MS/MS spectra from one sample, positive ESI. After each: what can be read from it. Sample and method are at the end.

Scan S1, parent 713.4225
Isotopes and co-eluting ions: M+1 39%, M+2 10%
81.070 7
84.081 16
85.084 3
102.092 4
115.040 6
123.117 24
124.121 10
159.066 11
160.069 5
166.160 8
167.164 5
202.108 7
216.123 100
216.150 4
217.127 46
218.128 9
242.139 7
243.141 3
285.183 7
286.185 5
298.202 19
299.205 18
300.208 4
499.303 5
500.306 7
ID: Best ion formula, uncertain: C36H61N2O12+. Confidence 0.67. tR 4.0 min. Energy setting: 30.
Peaks:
  81.070 = C6H9+
  84.081 = C5H10N+
  102.092 = C5H12NO+
  115.040 = C5H7O3+
  123.117 = C9H15+
  159.066 = C7H11O4+
  166.160 = C11H20N+
  202.108 = C9H16NO4+
  216.123 = C10H18NO4+
  242.139 = C12H20NO4+
  298.202 = C16H28NO4+
  499.303 = C25H43N2O8+
  500.306 = C22H46NO11+

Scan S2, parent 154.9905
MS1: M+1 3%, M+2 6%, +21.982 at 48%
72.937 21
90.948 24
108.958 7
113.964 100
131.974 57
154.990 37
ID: Likely inorganic or metal-containing ion. Confidence 0.80. tR 4.0 min. Energy setting: 30.

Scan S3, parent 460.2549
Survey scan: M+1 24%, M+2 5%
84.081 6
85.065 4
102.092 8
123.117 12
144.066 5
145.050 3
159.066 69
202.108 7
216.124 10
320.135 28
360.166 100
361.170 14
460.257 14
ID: C22H38NO9+; most likely C22H37NO9 as [M+H]+. No structure assigned. Confidence 0.79. tR 4.0 min. Energy setting: 30.
Chance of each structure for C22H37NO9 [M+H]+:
  COC(=O)CCC(=O)OCCOC(=O)CCC(=O)OCCN1C(C)(C)CC(O)CC1(C)C (in silico), p=0.18
  something else, p=0.82
Peaks:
  84.081 = C5H10N+
  102.092 = C5H12NO+
  123.117 = C9H15+
  144.066 = C6H10NO3+
  159.066 = C7H11O4+
  202.108 = C9H16NO4+
  216.124 = C10H18NO4+
  320.135 = C13H22NO8+
  360.166 = C16H26NO8+
  460.257 = precursor

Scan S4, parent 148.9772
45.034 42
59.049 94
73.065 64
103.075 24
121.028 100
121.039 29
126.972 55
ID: Unassigned. The spectrum may be mixed. tR 4.0 min. Energy setting: 30.

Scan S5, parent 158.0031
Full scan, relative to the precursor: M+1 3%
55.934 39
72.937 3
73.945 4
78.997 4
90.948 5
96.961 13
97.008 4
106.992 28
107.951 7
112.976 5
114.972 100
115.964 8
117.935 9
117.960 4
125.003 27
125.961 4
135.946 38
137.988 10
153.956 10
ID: Likely inorganic or metal-containing ion. Confidence 0.80. tR 4.0 min. Energy setting: 30.

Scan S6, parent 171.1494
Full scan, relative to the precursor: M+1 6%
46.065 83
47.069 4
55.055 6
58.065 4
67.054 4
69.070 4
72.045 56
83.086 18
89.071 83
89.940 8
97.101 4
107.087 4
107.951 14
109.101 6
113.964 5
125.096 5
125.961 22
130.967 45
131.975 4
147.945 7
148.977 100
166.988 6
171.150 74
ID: Best ion formula, uncertain: C9H19N2O+. Confidence 0.86. tR 4.0 min. Energy setting: 30.
Peaks:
  46.065 = C2H8N+
  55.055 = C4H7+
  67.054 = C5H7+
  72.045 = C3H6NO+ (loss of C6H13N)
  83.086 = C6H11+ (loss of C3H8N2O)
  89.071 = C3H9N2O+ (loss of C6H10)
  109.101 = C8H13+ (loss of CH6N2O)
  125.096 = C8H13O+ (loss of CH6N2)
  171.150 = precursor

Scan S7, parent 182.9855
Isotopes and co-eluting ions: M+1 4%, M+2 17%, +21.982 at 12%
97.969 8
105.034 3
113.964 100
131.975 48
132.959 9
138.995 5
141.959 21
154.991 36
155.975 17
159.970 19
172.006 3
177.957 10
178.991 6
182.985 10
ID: Likely inorganic or metal-containing ion. Confidence 0.80. tR 4.0 min. Energy setting: 30.

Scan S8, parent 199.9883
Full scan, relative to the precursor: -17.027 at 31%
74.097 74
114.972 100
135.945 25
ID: Likely iron adduct ion: FeC5H8N2O3+. This scan alone may not settle the call. Confidence 0.93. tR 4.0 min. Energy setting: 30.

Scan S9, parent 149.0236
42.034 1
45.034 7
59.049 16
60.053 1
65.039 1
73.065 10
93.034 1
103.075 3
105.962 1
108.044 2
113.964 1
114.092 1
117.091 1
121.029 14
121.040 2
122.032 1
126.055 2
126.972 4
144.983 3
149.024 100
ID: Best ion formula, uncertain: C8H5O3+. May be an in-source fragment. The spectrum may be mixed. tR 4.0 min. Energy setting: 30.

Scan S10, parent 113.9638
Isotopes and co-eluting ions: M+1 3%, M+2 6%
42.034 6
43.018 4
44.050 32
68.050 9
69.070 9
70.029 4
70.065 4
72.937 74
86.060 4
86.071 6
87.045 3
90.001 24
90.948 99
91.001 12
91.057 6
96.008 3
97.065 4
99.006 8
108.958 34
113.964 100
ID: Likely iron adduct ion: FeC2H4NO+. Confidence 0.97. tR 4.0 min. Energy setting: 30.

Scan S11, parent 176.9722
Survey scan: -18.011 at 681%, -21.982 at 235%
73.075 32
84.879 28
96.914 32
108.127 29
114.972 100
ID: Likely inorganic or metal-containing ion. Confidence 0.65. tR 4.0 min. Energy setting: 30.

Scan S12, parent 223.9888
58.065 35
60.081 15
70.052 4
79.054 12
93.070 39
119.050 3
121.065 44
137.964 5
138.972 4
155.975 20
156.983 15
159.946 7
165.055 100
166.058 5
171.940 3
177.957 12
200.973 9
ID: No annotation. The spectrum may be mixed. tR 3.9 min. Energy setting: 30.

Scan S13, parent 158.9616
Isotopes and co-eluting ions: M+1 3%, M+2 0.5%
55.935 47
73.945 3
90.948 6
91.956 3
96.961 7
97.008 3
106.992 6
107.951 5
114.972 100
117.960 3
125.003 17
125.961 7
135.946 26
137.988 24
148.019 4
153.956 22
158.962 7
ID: Likely inorganic or metal-containing ion. Confidence 0.80. tR 3.9 min. Energy setting: 30.

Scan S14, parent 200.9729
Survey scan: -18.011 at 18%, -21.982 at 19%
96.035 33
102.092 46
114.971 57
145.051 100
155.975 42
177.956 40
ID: Likely inorganic or metal-containing ion. This scan alone may not settle the call. Confidence 0.78. tR 3.9 min. Energy setting: 30.

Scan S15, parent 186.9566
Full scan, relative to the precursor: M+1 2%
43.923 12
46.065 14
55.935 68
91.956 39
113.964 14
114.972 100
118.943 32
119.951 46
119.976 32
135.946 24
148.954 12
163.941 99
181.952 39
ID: Likely inorganic or metal-containing ion. Confidence 0.80. tR 3.9 min. Energy setting: 30.

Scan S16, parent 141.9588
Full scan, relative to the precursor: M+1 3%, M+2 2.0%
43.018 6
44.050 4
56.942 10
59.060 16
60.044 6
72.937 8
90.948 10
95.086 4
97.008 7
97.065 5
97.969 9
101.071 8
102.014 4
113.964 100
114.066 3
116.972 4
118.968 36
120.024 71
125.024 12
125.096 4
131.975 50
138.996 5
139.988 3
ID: Likely inorganic or metal-containing ion. Confidence 0.80. tR 3.9 min. Energy setting: 30.

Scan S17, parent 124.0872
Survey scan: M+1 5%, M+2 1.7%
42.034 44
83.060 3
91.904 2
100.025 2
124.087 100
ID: Tentatively 3,3'-Iminobispropanenitrile, N#CCCNCCC#N (C6H9N3, [M+H]+). Class: Organonitrogen compounds. Confidence 0.60. tR 4.0 min. Energy setting: 30.
Chance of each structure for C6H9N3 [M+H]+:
  3,3'-Iminobispropanenitrile, N#CCCNCCC#N, p=0.60
  2-amino-4,6-dimethylpyrimidine, Cc1cc(C)nc(N)n1, p=0.06
  something else, p=0.34
Peaks:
  42.034 = C2H4N+ (loss of C4H6N2)
  83.060 = C4H7N2+ (loss of C2H3N)
  124.087 = precursor

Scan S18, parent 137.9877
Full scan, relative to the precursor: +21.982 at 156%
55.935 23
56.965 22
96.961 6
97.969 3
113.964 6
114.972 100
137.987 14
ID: Likely inorganic or metal-containing ion. Confidence 0.80. tR 4.0 min. Energy setting: 30.

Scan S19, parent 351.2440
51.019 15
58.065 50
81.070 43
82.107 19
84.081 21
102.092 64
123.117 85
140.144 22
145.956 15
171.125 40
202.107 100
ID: By mass alone: 123.117 C9H15+, 102.092 C5H12NO+, 84.081 C5H10N+, 81.070 C6H9+, 58.065 C3H8N+. Possible markers: 84.081 (lysine or pipecolate immonium). The spectrum may be mixed. tR 4.0 min. Energy setting: 30.

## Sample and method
Instrument: Thermo Orbitrap Exploris 120
Strain: isolate D73
Material: sterilized milk culture
Group: psychrophile
Method: positive ion mode
Treatment: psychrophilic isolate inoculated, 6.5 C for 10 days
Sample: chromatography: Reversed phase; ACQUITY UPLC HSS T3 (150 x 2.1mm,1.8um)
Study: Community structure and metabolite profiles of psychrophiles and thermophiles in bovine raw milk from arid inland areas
